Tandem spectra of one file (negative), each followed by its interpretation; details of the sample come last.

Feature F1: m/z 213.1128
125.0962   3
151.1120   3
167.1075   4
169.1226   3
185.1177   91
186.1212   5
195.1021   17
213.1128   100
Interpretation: Neutral losses: H2O to 195.1021, CO to 185.1177. Energy setting: 27.5.

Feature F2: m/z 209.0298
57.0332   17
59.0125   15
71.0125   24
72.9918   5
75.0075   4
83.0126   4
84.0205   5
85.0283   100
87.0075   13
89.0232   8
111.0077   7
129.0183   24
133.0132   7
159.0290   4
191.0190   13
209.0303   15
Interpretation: Tentative composition C6H9O8-. This spectrum alone may not be enough to confirm it. Energy setting: 27.5.

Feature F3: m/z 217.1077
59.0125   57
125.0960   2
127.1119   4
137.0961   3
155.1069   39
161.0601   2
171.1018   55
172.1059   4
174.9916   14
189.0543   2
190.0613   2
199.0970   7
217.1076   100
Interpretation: Neutral losses: H2O to 199.0970, CH2O2 to 171.1018. Energy setting: 27.5.

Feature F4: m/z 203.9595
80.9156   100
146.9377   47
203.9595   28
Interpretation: Likely inorganic or metal-containing ion. Energy setting: 27.5.

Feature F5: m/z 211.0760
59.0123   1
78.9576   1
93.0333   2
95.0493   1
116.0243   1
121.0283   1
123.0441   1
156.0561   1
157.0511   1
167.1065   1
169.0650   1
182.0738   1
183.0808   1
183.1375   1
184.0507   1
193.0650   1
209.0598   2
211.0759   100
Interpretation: Ion formula C14H11O2-; adduct and structure open. Energy setting: 27.5.

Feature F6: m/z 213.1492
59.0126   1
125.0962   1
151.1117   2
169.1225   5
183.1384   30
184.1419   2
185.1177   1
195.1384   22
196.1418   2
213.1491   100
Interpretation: Neutral losses: H2O to 195.1384, CH2O to 183.1384. Energy setting: 27.5.

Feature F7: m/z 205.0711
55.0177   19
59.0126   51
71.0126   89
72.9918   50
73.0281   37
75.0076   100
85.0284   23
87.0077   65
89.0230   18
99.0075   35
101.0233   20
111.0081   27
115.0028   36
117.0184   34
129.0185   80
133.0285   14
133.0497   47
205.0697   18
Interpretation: Neutral losses: C5H8O4 to 73.0281, C6H10O4 to 59.0126. Energy setting: 27.5.

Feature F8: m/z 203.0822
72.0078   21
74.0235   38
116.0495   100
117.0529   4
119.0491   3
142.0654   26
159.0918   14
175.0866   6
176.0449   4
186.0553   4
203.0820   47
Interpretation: Tentative composition C11H11N2O2-. This spectrum alone may not be enough to confirm it. Energy setting: 27.5.

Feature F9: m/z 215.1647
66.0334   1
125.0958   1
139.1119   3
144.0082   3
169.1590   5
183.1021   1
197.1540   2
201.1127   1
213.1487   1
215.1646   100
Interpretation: Neutral losses: H2O to 197.1540, CH2O2 to 169.1590. Energy setting: 27.5.

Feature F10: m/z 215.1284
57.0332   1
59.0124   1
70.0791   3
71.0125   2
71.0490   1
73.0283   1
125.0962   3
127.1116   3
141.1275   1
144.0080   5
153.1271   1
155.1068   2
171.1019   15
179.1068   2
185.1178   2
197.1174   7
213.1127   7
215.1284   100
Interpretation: Neutral losses: H2O to 197.1174, CH2O to 185.1178, 2 H2O to 179.1068, C2H4O2 to 155.1068. Energy setting: 27.5.

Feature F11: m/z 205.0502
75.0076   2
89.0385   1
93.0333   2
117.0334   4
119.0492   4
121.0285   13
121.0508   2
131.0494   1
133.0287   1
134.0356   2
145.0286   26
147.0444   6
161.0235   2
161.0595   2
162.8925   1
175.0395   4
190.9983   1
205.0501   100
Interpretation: Neutral losses: CH2O to 175.0395, C2H4O2 to 145.0286, C3H2O3 to 119.0492. Energy setting: 27.5.

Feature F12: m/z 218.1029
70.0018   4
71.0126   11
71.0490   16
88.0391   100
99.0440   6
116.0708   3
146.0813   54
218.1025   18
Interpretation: C9H17NO5, seen as [M-H]-; assigned to pantothenic acid, CC(C)(CO)C(O)C(=O)NCCC(=O)O. Energy setting: 27.5.

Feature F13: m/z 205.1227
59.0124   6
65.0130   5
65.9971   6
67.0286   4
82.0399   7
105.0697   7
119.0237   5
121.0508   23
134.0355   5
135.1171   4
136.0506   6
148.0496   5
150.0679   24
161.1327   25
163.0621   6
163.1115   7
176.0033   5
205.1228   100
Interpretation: Neutral losses: C2H2O to 163.1115, CO2 to 161.1327. Energy setting: 27.5.

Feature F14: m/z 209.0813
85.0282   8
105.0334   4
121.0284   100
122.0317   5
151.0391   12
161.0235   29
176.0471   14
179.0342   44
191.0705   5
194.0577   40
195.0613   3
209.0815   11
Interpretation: Tentative composition C11H13O4-. This spectrum alone may not be enough to confirm it. Energy setting: 27.5.

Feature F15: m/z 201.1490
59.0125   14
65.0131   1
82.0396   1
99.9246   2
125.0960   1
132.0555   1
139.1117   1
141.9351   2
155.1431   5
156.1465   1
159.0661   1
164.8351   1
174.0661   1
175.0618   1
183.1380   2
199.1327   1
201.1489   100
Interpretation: Neutral losses: H2O to 183.1380, CH2O2 to 155.1431. Energy setting: 27.5.

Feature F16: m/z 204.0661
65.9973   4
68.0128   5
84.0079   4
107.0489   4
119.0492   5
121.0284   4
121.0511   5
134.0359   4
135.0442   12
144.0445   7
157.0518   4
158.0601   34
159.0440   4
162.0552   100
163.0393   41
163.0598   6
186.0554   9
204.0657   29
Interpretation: Neutral losses: C2H2O to 162.0552, CH2O2 to 158.0601. Energy setting: 27.5.

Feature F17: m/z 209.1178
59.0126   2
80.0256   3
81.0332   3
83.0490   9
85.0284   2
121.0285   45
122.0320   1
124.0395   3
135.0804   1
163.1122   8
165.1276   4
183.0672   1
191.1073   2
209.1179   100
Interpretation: Neutral losses: CH2O2 to 163.1122. Energy setting: 27.5.

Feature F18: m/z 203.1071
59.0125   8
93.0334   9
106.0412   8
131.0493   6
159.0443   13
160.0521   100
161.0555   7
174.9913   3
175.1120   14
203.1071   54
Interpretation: Neutral losses: CO to 175.1120. Small ions: 106.0412 C5H4N3-. Energy setting: 27.5.

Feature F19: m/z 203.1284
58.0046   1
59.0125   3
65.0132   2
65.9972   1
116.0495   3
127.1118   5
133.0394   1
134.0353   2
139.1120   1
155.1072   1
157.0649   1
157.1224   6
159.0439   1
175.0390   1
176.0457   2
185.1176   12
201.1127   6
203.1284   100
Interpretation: Neutral losses: H2O to 185.1176, CH2O2 to 157.1224, CH2O2 + H2O to 139.1120. Energy setting: 27.5.

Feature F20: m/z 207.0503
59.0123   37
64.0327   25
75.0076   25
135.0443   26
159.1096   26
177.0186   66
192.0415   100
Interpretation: Tentative composition C7H11O7-. This spectrum alone may not be enough to confirm it. Much of the strong signal is not assigned to this ion. Energy setting: 27.5.

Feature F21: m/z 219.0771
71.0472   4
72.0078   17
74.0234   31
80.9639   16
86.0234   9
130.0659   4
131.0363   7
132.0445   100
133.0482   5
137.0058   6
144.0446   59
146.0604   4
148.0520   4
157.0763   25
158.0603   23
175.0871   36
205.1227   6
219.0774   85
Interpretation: Tentative composition C11H11N2O3-. This spectrum alone may not be enough to confirm it. Energy setting: 27.5.

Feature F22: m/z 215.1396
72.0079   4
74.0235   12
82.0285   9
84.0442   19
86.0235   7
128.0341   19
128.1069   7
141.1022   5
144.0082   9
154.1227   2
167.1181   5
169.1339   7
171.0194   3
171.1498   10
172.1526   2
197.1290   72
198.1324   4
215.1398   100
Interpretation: Neutral losses: H2O to 197.1290, CO2 to 171.1498. Energy setting: 27.5.

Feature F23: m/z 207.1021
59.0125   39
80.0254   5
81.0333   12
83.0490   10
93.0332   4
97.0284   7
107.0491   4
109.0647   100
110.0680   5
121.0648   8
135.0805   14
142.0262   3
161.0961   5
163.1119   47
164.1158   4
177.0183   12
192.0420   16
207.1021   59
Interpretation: Neutral losses: CO2 to 163.1119. Energy setting: 27.5.

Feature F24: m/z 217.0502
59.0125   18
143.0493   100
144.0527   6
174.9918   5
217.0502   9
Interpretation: Tentative composition C12H9O4-. Energy setting: 27.5.

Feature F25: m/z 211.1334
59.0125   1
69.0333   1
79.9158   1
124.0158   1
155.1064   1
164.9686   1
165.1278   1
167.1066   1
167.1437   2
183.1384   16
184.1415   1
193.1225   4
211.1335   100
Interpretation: Neutral losses: H2O to 193.1225, CO to 183.1384, CO2 to 167.1437. Energy setting: 27.5.

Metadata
Organism listed for the study: Cucurbita moschata
Mass spectrometer: Q Exactive
Project: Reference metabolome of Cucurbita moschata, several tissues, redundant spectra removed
